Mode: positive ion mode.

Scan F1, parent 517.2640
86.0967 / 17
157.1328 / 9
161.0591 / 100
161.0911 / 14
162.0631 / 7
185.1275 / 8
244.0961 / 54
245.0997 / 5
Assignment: Low-mass fragments fit 161.0911 C6H13N2O3+, 86.0967 C5H12N+. Often a marker: 86.0967 (leucine or isoleucine immonium); isomers are possible. Formula: undetermined. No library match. Observed at 8.4 min.

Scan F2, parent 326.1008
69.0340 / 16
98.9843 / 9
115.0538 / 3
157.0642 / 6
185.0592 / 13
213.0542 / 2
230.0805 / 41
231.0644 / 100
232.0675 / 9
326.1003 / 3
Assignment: Tentative composition C18H16NO5+. Confidence 0.66. Observed at 8.5 min.
Structure candidates, most likely first: Pestalamide A, CC(CC(=O)NC(=O)c1coc(Cc2ccccc2)cc1=O)C(=O)O as [M+H-H2O]+ 0.12 | O=C1CCC(O)=C1NC(=O)c1coc(Cc2ccccc2)cc1=O as [M+H]+ (in silico) 0.07 | other 0.81
Assigned peaks: 69.0340: C4H5O+ | 157.0642: C11H9O+ (loss of C7H7NO4) | 185.0592: C12H9O2+ (loss of C6H7NO3) | 230.0805: C13H12NO3+ (loss of C5H4O2) | 231.0644: C13H11O4+ (loss of C5H5NO) | 326.1003: C18H16NO5+ (precursor)

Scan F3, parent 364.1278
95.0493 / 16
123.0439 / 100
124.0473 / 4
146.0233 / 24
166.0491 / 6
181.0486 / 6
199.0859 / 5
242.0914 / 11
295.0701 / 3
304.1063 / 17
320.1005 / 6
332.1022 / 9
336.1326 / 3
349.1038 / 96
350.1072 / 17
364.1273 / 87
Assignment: [M+H]+ of C20H17N3O4; best candidate, uncertain: Circumdatin B, COC1=Cc2c(nc3n(c2=O)-c2ccccc2C(=O)N2CCCC32)OC=C1. Confidence 0.56. Observed at 8.3 min.
Structure candidates for C20H17N3O4 [M+H]+, most likely first: Circumdatin B, COC1=Cc2c(nc3n(c2=O)-c2ccccc2C(=O)N2CCCC32)OC=C1 0.56 | other 0.44
Assigned peaks: 95.0493: C6H7O+ | 123.0439: C7H7O2+ | 166.0491: C8H8NO3+ (loss of C12H10N2O) | 181.0486: C9H9O4+ (loss of C11H9N3) | 199.0859: C12H11N2O+ (loss of C8H7NO3) | 242.0914: C13H12N3O2+ (loss of C7H6O2) | 304.1063: C18H14N3O2+ (loss of C2H4O2) | 332.1022: C19H14N3O3+ (loss of CH4O) | 349.1038: C19H15N3O4+• | 364.1273: C20H18N3O4+ (precursor)

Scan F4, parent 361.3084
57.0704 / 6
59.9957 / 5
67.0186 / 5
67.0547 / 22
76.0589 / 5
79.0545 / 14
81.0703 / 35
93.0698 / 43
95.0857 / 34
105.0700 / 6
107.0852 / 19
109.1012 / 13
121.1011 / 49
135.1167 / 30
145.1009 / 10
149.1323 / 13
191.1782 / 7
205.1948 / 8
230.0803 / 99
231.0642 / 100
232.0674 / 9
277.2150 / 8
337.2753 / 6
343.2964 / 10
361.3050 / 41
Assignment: Tentative composition C24H41O2+. Another ion of the same compound would help confirm this. Confidence 0.83. Observed at 8.9 min.
Assigned peaks: 57.0704: C4H9+ | 67.0186: C4H3O+ | 67.0547: C5H7+ | 79.0545: C6H7+ | 81.0703: C6H9+ | 93.0698: C7H9+ | 95.0857: C7H11+ | 105.0700: C8H9+ | 107.0852: C8H11+ | 109.1012: C8H13+ | 121.1011: C9H13+ | 135.1167: C10H15+ | 145.1009: C11H13+ | 149.1323: C11H17+ | 205.1948: C15H25+ (loss of C9H16O2) | 277.2150: C18H29O2+ (loss of C6H12)

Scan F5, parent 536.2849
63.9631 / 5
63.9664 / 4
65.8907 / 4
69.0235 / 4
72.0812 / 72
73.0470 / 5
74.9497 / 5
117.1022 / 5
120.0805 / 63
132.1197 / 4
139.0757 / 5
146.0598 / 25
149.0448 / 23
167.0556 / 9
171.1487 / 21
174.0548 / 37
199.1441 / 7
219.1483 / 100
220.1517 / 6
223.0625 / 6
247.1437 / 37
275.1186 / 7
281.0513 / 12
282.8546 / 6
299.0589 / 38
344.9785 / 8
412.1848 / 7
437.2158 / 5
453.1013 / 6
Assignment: Low-mass fragments fit 120.0805 C8H10N+, 117.1022 C5H13N2O+, 72.0812 C4H10N+. Often a marker: 120.0805 (phenylalanine immonium); isomers are possible. Formula: undetermined. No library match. Observed at 9.1 min.

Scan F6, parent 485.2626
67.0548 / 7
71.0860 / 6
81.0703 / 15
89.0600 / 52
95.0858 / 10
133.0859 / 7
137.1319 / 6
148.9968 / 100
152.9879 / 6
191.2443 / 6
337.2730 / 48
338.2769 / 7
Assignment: C23H43NaO7P+; most likely C23H43O7P as [M+Na]+. No structure assigned. Confidence 0.90. Observed at 9.8 min.
Structure candidates for C23H43O7P [M+Na]+, most likely first: CCCCCC=CCC=CCCCCCCCC(=O)OCC(O)COP(=O)(O)OCC 0.23 | CCCCCC=CCC=CCCCCCCCC(=O)OCC(O)COP(=O)(OC)OC (in silico) 0.09 | other 0.68
Assigned peaks: 67.0548: C5H7+ | 71.0860: C5H11+ | 81.0703: C6H9+ | 89.0600: C4H9O2+ | 95.0858: C7H11+ | 133.0859: C6H13O3+ | 137.1319: C10H17+ | 148.9968: C2H7NaO4P+ | 337.2730: C21H37O3+ (loss of C2H6NaO4P)

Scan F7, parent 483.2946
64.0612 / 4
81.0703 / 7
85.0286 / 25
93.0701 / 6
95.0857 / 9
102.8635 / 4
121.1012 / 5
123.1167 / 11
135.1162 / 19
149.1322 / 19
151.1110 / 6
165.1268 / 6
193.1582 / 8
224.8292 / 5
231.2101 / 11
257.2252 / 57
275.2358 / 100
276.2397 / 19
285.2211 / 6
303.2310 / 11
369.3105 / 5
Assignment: Neutral losses: C6H12O6 to 303.2310. Tentative formulas, best first: C26H43O8+, score 0.67; C27H39N4O4+, score 0.11. The first would be C26H42O8 as [M+H]+. Under C26H43O8+: peaks explained: 303.2310 C20H31O2+, 285.2211 C20H29O+, 275.2358 C19H31O+, 257.2252 C19H29+, 231.2101 C17H27+, 193.1582 C13H21O+, 165.1268 C11H17O+, 151.1110 C10H15O+, 149.1322 C11H17+, 135.1162 C10H15+, 123.1167 C9H15+, 121.1012 C9H13+, 95.0857 C7H11+, 93.0701 C7H9+, 85.0286 C4H5O2+, 81.0703 C6H9+. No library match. Observed at 8.6 min.

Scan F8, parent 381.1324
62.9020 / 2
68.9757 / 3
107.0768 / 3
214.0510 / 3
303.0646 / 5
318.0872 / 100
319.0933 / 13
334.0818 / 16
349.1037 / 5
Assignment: Tentative composition C22H21O6+. Confidence 0.58. Observed at 9.4 min.
Assigned peaks: 303.0646: C19H11O4+ (loss of C3H10O2) | 318.0872: C20H14O4+• | 334.0818: C20H14O5+•

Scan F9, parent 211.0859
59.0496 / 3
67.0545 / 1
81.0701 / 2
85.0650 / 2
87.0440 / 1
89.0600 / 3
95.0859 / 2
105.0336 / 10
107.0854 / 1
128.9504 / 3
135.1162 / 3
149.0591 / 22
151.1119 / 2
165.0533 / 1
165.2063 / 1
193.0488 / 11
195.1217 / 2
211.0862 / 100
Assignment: Tentative composition C13H11N2O+. This spectrum alone may not be enough to confirm it. Observed at 9.0 min.

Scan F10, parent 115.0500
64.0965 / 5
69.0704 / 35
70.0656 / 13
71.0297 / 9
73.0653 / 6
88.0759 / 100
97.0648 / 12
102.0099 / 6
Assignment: C4H7N2O2+; most likely C4H6N2O2 as [M+H]+. No structure assigned. Much of the strong signal is not assigned to this ion. Observed at 8.6 min.

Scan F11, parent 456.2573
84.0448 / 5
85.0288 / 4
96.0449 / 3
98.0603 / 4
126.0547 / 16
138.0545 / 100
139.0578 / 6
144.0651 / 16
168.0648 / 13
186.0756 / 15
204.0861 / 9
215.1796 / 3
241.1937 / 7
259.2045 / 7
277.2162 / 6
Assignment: C23H38NO8+; most likely C23H37NO8 as [M+H]+. No structure assigned. Class: Organooxygen compounds. Confidence 0.70. Observed at 8.3 min.
Structure candidates for C23H37NO8 [M+H]+, most likely first: Brasilane E, CC(=O)NC1C(OCC2(C=O)OC23CC(C)(C)CC2C(C)CCC23)OC(CO)C(O)C1O 0.10 | other 0.90
Assigned peaks: 84.0448: C4H6NO+ | 126.0547: C6H8NO2+ | 138.0545: C7H8NO2+ | 144.0651: C6H10NO3+ | 168.0648: C8H10NO3+ | 186.0756: C8H12NO4+ | 204.0861: C8H14NO5+ | 241.1937: C18H25+ | 259.2045: C18H27O+ (loss of C5H11NO7) | 277.2162: C18H29O2+ (loss of C5H9NO6)

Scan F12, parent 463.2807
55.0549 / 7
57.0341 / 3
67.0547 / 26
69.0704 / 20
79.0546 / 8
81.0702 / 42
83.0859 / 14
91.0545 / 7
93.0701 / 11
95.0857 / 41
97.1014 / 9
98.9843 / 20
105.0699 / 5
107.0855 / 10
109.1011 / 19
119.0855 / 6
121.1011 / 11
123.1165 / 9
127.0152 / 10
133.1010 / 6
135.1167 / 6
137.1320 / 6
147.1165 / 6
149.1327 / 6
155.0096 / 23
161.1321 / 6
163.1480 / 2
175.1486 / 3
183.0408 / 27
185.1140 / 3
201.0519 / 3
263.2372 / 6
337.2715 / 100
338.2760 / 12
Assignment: C23H44O7P+; most likely C23H43O7P as [M+H]+. No structure assigned. Class: Glycerophospholipids. Confidence 0.90. Observed at 10.0 min.
Structure candidates for C23H43O7P [M+H]+, most likely first: CCCCCC=CCC=CCCCCCCCC(=O)OCC(O)COP(=O)(O)OCC 0.51 | CCCCCC=CCC=CCCCCCCCC(=O)OC(CO)COP(=O)(O)OCC (in silico) 0.03 | other 0.46
Assigned peaks: 55.0549: C4H7+ | 67.0547: C5H7+ | 69.0704: C5H9+ | 79.0546: C6H7+ | 81.0702: C6H9+ | 83.0859: C6H11+ | 91.0545: C7H7+ | 93.0701: C7H9+ | 95.0857: C7H11+ | 97.1014: C7H13+ | 98.9843: H4O4P+ | 105.0699: C8H9+ | 107.0855: C8H11+ | 109.1011: C8H13+ | 119.0855: C9H11+ | 121.1011: C9H13+ | 123.1165: C9H15+ | 127.0152: C2H8O4P+ | 133.1010: C10H13+ | 135.1167: C10H15+ | 137.1320: C10H17+ | 147.1165: C11H15+ | 149.1327: C11H17+ | 155.0096: C3H8O5P+ | 161.1321: C12H17+ | 183.0408: C5H12O5P+ | 263.2372: C18H31O+

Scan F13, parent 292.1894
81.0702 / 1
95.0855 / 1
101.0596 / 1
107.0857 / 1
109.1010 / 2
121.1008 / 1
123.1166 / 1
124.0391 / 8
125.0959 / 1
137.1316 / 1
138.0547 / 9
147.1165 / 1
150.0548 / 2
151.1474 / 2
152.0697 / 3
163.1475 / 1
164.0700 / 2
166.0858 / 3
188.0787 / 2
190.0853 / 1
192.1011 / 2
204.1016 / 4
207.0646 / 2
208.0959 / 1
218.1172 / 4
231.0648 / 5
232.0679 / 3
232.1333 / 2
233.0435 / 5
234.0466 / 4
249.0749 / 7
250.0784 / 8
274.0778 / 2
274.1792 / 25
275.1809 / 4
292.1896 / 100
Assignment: C17H26NO3+; most likely C17H25NO3 as [M+H]+. No structure assigned. Confidence 0.75. Observed at 8.5 min.
Assigned peaks: 109.1010: C8H13+ (loss of C9H13NO3) | 124.0391: C6H6NO2+ (loss of C11H20O) | 138.0547: C7H8NO2+ (loss of C10H18O) | 150.0548: C8H8NO2+ (loss of C9H18O) | 151.1474: C11H19+ (loss of C6H7NO3) | 152.0697: C8H10NO2+ (loss of C9H16O) | 164.0700: C9H10NO2+ (loss of C8H16O) | 166.0858: C9H12NO2+ (loss of C8H14O) | 192.1011: C11H14NO2+ (loss of C6H12O) | 204.1016: C12H14NO2+ (loss of C5H12O) | 218.1172: C13H16NO2+ (loss of C4H10O) | 232.1333: C14H18NO2+ (loss of C3H8O) | 274.1792: C17H24NO2+ (loss of H2O) | 292.1896: C17H26NO3+ (precursor)

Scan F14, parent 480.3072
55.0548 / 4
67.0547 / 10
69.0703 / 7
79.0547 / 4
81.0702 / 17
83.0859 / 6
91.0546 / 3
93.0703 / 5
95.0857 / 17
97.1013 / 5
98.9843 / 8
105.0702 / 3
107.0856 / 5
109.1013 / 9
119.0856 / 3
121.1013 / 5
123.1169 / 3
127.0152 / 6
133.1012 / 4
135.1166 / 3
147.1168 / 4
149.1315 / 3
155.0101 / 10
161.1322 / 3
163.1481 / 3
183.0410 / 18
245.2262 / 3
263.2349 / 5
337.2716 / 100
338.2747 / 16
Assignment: [M+NH4]+ of C23H43O7P; a weak lead is CCCCCC=CCC=CCCCCCCCC(=O)OCC(O)COP(=O)(O)OCC or something close to it. Class: Glycerophospholipids. Confidence 0.52. Observed at 9.9 min.
Structure candidates for C23H43O7P [M+NH4]+, most likely first: CCCCCC=CCC=CCCCCCCCC(=O)OCC(O)COP(=O)(O)OCC 0.37 | CCCCCC=CCC=CCCCCCCCC(=O)OC(CO)COP(=O)(O)OCC (in silico) 0.04 | other 0.59
Assigned peaks: 67.0547: C5H7+ | 69.0703: C5H9+ | 79.0547: C6H7+ | 81.0702: C6H9+ | 83.0859: C6H11+ | 93.0703: C7H9+ | 95.0857: C7H11+ | 97.1013: C7H13+ | 98.9843: H4O4P+ | 107.0856: C8H11+ | 109.1013: C8H13+ | 121.1013: C9H13+ | 127.0152: C2H8O4P+ | 155.0101: C3H8O5P+ | 183.0410: C5H12O5P+ | 337.2716: C21H37O3+ (loss of C2H10NO4P)

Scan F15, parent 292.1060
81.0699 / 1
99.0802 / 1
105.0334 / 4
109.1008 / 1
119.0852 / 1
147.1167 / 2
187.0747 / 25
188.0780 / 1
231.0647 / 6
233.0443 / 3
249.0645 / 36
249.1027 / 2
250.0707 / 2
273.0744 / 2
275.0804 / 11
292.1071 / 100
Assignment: Neutral losses: NH3 to 275.0804. Tentative formulas, best first: C17H14N3O2+, score 0.78. The first would be C17H13N3O2 as [M+H]+. Under C17H14N3O2+: fragments: 275.0804 C17H11N2O2+, 249.1027 C16H13N2O+, 249.0645 C15H9N2O2+, 187.0747 C12H11O2+, 105.0334 C7H5O+. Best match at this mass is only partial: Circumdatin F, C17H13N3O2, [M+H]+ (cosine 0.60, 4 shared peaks). Observed at 8.2 min.

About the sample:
Listed for the study as a whole: Bacteria, Fungi
Instrument: Q Exactive Plus
This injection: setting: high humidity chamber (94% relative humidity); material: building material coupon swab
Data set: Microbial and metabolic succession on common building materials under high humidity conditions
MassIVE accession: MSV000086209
